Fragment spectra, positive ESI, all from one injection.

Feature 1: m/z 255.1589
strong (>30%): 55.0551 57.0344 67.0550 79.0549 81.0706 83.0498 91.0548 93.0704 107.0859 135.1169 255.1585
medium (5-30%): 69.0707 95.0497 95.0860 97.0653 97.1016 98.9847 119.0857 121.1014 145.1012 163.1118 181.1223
Likely formula C14H22O4 ([M+H]+, ion C14H23O4+). (p = 0.72). Collision energy 27.5.
Peak formulas, by exact mass: 55.0551 = C4H7+; 57.0344 = C3H5O+; 67.0550 = C5H7+; 69.0707 = C5H9+; 79.0549 = C6H7+; 81.0706 = C6H9+; 83.0498 = C5H7O+; 91.0548 = C7H7+; 93.0704 = C7H9+; 95.0497 = C6H7O+; 95.0860 = C7H11+; 97.0653 = C6H9O+; 97.1016 = C7H13+; 107.0859 = C8H11+; 119.0857 = C9H11+; 121.1014 = C9H13+; 135.1169 = C10H15+; 145.1012 = C11H13+; 163.1118 = C11H15O+ loss of C3H8O3; 181.1223 = C11H17O2+ loss of C3H6O2; 255.1585 = C14H23O4+ precursor

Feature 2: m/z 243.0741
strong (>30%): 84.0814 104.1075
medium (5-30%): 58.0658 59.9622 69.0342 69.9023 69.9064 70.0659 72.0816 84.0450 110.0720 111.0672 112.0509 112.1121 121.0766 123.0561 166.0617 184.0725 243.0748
Low-mass fragments fit 123.0561 C6H7N2O+, 121.0766 C7H9N2+, 112.0509 C4H6N3O+, 111.0672 C4H7N4+, 110.0720 C5H8N3+, 104.1075 C5H14NO+, 84.0814 C5H10N+, 84.0450 C4H6NO+. Often a marker: 110.0720 (histidine immonium), 104.1075 (choline), 84.0814 (lysine or pipecolate immonium); isomers are possible. Formula: undetermined. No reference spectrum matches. Collision energy 27.5.

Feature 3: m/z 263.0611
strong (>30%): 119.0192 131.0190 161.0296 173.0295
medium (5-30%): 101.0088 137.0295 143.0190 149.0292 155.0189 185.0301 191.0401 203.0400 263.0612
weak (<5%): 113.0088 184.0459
Losses from the precursor: C5H8O4 to 131.0190, C6H10O5 to 101.0088. Formula: undetermined. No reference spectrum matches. Collision energy 27.5.

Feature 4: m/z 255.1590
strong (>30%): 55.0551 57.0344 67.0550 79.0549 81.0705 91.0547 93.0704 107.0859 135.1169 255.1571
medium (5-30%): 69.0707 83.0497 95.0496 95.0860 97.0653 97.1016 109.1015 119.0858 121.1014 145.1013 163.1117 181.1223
Losses from the precursor: C6H10O4 to 109.1015. Low-mass fragments fit 163.1117 C11H15O+, 135.1169 C10H15+, 121.1014 C9H13+, 119.0858 C9H11+, 109.1015 C8H13+, 107.0859 C8H11+, 97.1016 C7H13+, 97.0653 C6H9O+, 95.0860 C7H11+, 95.0496 C6H7O+, 93.0704 C7H9+, 91.0547 C7H7+, 83.0497 C5H7O+, 81.0705 C6H9+, 79.0549 C6H7+. Often a marker: 91.0547 (benzyl or tropylium); isomers are possible. Formula: undetermined. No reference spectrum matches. Collision energy 27.5.

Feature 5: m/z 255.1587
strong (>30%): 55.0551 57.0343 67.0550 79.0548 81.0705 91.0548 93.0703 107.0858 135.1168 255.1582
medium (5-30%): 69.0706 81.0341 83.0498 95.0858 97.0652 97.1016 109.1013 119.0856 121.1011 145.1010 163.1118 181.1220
Losses from the precursor: C6H10O4 to 109.1013. Low-mass fragments fit 163.1118 C11H15O+, 135.1168 C10H15+, 121.1011 C9H13+, 119.0856 C9H11+, 109.1013 C8H13+, 107.0858 C8H11+, 97.1016 C7H13+, 97.0652 C6H9O+, 95.0858 C7H11+, 93.0703 C7H9+, 91.0548 C7H7+, 83.0498 C5H7O+, 81.0705 C6H9+, 81.0341 C5H5O+, 79.0548 C6H7+. Often a marker: 91.0548 (benzyl or tropylium); isomers are possible. Formula: undetermined. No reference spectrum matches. Collision energy 27.5.

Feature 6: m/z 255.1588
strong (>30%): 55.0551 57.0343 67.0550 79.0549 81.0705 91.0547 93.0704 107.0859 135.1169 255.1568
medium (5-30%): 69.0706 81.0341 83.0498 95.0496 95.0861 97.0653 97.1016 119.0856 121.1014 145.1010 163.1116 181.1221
Likely formula C14H22O4 ([M+H]+, ion C14H23O4+). (p = 0.72). Collision energy 27.5.
Peak formulas, by exact mass: 55.0551 = C4H7+; 57.0343 = C3H5O+; 67.0550 = C5H7+; 69.0706 = C5H9+; 79.0549 = C6H7+; 81.0341 = C5H5O+; 81.0705 = C6H9+; 83.0498 = C5H7O+; 91.0547 = C7H7+; 93.0704 = C7H9+; 95.0496 = C6H7O+; 95.0861 = C7H11+; 97.0653 = C6H9O+; 97.1016 = C7H13+; 107.0859 = C8H11+; 119.0856 = C9H11+; 121.1014 = C9H13+; 135.1169 = C10H15+; 145.1010 = C11H13+; 163.1116 = C11H15O+ loss of C3H8O3; 181.1221 = C11H17O2+ loss of C3H6O2; 255.1568 = C14H23O4+ precursor

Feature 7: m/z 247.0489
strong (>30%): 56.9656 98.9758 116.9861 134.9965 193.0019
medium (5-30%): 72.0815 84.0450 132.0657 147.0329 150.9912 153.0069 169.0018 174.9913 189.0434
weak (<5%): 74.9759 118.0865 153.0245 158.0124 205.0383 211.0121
Low-mass fragments fit 132.0657 C5H10NO3+, 84.0450 C4H6NO+, 72.0815 C4H10N+. Formula: undetermined. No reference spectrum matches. Collision energy 27.5.

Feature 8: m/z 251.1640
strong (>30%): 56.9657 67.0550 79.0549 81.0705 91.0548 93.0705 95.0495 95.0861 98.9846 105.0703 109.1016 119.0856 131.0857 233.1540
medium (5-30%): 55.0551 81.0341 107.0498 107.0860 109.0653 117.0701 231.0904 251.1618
Ion formula C15H23O3+; adduct and structure open. (p = 1.00). Collision energy 27.5.
Peak formulas, by exact mass: 55.0551 = C4H7+; 67.0550 = C5H7+; 79.0549 = C6H7+; 81.0341 = C5H5O+; 81.0705 = C6H9+; 91.0548 = C7H7+; 93.0705 = C7H9+; 95.0495 = C6H7O+; 95.0861 = C7H11+; 105.0703 = C8H9+; 107.0498 = C7H7O+; 107.0860 = C8H11+; 109.0653 = C7H9O+; 109.1016 = C8H13+; 117.0701 = C9H9+; 119.0856 = C9H11+; 131.0857 = C10H11+; 233.1540 = C15H21O2+ loss of H2O

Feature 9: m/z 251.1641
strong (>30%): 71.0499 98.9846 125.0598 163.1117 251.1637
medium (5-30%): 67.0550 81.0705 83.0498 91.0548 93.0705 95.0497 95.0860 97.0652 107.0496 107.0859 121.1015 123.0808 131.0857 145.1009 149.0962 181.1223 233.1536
Likely formula C15H22O3 ([M+H]+, ion C15H23O3+). (p = 0.79). Collision energy 27.5.
Peak formulas, by exact mass: 67.0550 = C5H7+; 71.0499 = C4H7O+; 81.0705 = C6H9+; 83.0498 = C5H7O+; 91.0548 = C7H7+; 93.0705 = C7H9+; 95.0497 = C6H7O+; 95.0860 = C7H11+; 97.0652 = C6H9O+; 107.0496 = C7H7O+; 107.0859 = C8H11+; 121.1015 = C9H13+; 123.0808 = C8H11O+; 125.0598 = C7H9O2+; 131.0857 = C10H11+; 145.1009 = C11H13+; 149.0962 = C10H13O+; 163.1117 = C11H15O+ loss of C4H8O2; 181.1223 = C11H17O2+ loss of C4H6O; 233.1536 = C15H21O2+ loss of H2O; 251.1637 = C15H23O3+ precursor

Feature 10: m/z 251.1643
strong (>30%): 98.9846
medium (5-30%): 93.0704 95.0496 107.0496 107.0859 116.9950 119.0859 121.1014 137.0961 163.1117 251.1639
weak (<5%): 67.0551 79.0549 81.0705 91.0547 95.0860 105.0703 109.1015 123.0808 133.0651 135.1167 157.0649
Ion formula C15H23O3+; adduct and structure open. Much of the strong signal is not assigned to this ion. Collision energy 27.5.

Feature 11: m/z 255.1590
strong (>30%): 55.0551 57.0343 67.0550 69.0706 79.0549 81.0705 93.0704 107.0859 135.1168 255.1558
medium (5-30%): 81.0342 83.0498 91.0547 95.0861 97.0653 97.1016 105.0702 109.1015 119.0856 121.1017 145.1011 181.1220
Likely formula C14H22O4 ([M+H]+, ion C14H23O4+). (p = 0.72). Collision energy 27.5.
Peak formulas, by exact mass: 55.0551 = C4H7+; 57.0343 = C3H5O+; 67.0550 = C5H7+; 69.0706 = C5H9+; 79.0549 = C6H7+; 81.0342 = C5H5O+; 81.0705 = C6H9+; 83.0498 = C5H7O+; 91.0547 = C7H7+; 93.0704 = C7H9+; 95.0861 = C7H11+; 97.0653 = C6H9O+; 97.1016 = C7H13+; 105.0702 = C8H9+; 107.0859 = C8H11+; 109.1015 = C8H13+; 119.0856 = C9H11+; 121.1017 = C9H13+; 135.1168 = C10H15+; 145.1011 = C11H13+; 181.1220 = C11H17O2+ loss of C3H6O2

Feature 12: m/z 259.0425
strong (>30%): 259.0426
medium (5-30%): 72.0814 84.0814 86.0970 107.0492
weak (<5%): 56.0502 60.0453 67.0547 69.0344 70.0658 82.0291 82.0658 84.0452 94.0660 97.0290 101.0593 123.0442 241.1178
Low-mass fragments fit 107.0492 C7H7O+, 97.0290 C5H5O2+, 82.0291 C4H4NO+. Formula: undetermined. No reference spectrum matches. Collision energy 27.5.

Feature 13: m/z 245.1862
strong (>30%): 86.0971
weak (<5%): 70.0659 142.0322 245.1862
[M+H]+ of C12H24N2O3; a weak lead is H-Leu-Ile-OH, CCC(C)C(NC(=O)C(N)CC(C)C)C(=O)O or something close to it. Likely class: Carboxylic acids and derivatives. (p = 0.56). Collision energy 27.5.
Peak formulas, by exact mass: 86.0971 = C5H12N+; 245.1862 = C12H25N2O3+ precursor

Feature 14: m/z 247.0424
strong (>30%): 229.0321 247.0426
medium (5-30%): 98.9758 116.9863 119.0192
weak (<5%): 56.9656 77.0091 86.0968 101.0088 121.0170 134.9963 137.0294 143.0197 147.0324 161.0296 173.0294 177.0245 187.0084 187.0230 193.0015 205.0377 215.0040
Likely formula C7H12O8 ([M+Na]+, ion C7H12NaO8+). Collision energy 27.5.

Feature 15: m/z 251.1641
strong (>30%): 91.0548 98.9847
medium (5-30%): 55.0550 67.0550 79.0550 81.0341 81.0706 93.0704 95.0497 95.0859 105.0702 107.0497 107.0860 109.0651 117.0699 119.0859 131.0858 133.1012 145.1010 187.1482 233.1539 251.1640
Ion formula C15H23O3+; adduct and structure open. (p = 1.00). Collision energy 27.5.
Peak formulas, by exact mass: 55.0550 = C4H7+; 67.0550 = C5H7+; 79.0550 = C6H7+; 81.0341 = C5H5O+; 81.0706 = C6H9+; 91.0548 = C7H7+; 93.0704 = C7H9+; 95.0497 = C6H7O+; 95.0859 = C7H11+; 105.0702 = C8H9+; 107.0497 = C7H7O+; 107.0860 = C8H11+; 109.0651 = C7H9O+; 117.0699 = C9H9+; 119.0859 = C9H11+; 131.0858 = C10H11+; 133.1012 = C10H13+; 145.1010 = C11H13+; 187.1482 = C14H19+ loss of CH2O2 + H2O; 233.1539 = C15H21O2+ loss of H2O; 251.1640 = C15H23O3+ precursor

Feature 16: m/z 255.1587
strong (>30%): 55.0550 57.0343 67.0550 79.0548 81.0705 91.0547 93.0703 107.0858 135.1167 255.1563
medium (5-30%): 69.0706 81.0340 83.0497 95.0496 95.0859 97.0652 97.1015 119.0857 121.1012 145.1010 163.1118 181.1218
Likely formula C14H22O4 ([M+H]+, ion C14H23O4+). (p = 0.72). Collision energy 27.5.
Peak formulas, by exact mass: 55.0550 = C4H7+; 57.0343 = C3H5O+; 67.0550 = C5H7+; 69.0706 = C5H9+; 79.0548 = C6H7+; 81.0340 = C5H5O+; 81.0705 = C6H9+; 83.0497 = C5H7O+; 91.0547 = C7H7+; 93.0703 = C7H9+; 95.0496 = C6H7O+; 95.0859 = C7H11+; 97.0652 = C6H9O+; 97.1015 = C7H13+; 107.0858 = C8H11+; 119.0857 = C9H11+; 121.1012 = C9H13+; 135.1167 = C10H15+; 145.1010 = C11H13+; 163.1118 = C11H15O+ loss of C3H8O3

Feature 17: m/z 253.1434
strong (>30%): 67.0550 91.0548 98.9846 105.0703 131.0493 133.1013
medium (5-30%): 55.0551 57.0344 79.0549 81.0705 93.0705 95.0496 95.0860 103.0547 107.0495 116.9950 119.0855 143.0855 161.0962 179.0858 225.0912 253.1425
Ion formula C14H21O4+; adduct and structure open. (p = 0.99). Collision energy 27.5.
Peak formulas, by exact mass: 55.0551 = C4H7+; 57.0344 = C3H5O+; 67.0550 = C5H7+; 79.0549 = C6H7+; 81.0705 = C6H9+; 91.0548 = C7H7+; 93.0705 = C7H9+; 95.0496 = C6H7O+; 95.0860 = C7H11+; 103.0547 = C8H7+; 105.0703 = C8H9+; 107.0495 = C7H7O+; 119.0855 = C9H11+; 131.0493 = C9H7O+; 133.1013 = C10H13+; 143.0855 = C11H11+; 161.0962 = C11H13O+ loss of C3H8O3; 253.1425 = C14H21O4+ precursor

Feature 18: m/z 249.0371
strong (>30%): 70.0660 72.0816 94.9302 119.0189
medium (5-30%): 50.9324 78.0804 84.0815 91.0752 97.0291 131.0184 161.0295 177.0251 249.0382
Low-mass fragments fit 97.0291 C5H5O2+, 91.0752 C4H11O2+. Formula: undetermined. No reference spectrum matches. Collision energy 27.5.

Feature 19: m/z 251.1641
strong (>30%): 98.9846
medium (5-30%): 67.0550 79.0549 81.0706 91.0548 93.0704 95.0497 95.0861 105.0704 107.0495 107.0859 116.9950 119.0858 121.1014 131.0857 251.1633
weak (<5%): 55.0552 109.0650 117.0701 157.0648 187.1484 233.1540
Ion formula C15H23O3+; adduct and structure open. (p = 1.00). Collision energy 27.5.
Peak formulas, by exact mass: 67.0550 = C5H7+; 79.0549 = C6H7+; 81.0706 = C6H9+; 91.0548 = C7H7+; 93.0704 = C7H9+; 95.0497 = C6H7O+; 95.0861 = C7H11+; 105.0704 = C8H9+; 107.0495 = C7H7O+; 107.0859 = C8H11+; 119.0858 = C9H11+; 121.1014 = C9H13+; 131.0857 = C10H11+; 187.1484 = C14H19+ loss of CH2O2 + H2O; 233.1540 = C15H21O2+ loss of H2O; 251.1633 = C15H23O3+ precursor

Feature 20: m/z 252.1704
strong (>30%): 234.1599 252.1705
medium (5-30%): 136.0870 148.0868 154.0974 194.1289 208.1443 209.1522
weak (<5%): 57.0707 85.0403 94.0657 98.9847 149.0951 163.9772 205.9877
Tentative composition C13H22N3O2+. (p = 0.59). Collision energy 27.5.
Peak formulas, by exact mass: 57.0707 = C4H9+; 136.0870 = C7H10N3+; 148.0868 = C8H10N3+; 154.0974 = C7H12N3O+ loss of C6H10O; 194.1289 = C10H16N3O+ loss of C3H6O; 208.1443 = C11H18N3O+ loss of C2H4O; 209.1522 = C11H19N3O+•; 234.1599 = C13H20N3O+ loss of H2O; 252.1705 = C13H22N3O2+ precursor

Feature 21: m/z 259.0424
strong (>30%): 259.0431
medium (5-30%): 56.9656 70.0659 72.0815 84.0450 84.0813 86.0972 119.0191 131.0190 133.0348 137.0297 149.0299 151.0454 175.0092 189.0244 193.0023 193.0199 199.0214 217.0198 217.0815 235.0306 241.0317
Losses from the precursor: H2O to 241.0317, C2H4O2 to 199.0214. Formula: undetermined. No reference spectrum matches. Collision energy 27.5.

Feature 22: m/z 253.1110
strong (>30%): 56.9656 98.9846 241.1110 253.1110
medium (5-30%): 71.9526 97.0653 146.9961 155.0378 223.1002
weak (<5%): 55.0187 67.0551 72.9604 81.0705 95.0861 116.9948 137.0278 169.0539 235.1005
Reads as calcium adduct ion (CaC12H21O3+). (p = 0.58). Collision energy 27.5.

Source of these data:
Source given for the study: Cucurbita moschata
MS platform: Q Exactive
Title: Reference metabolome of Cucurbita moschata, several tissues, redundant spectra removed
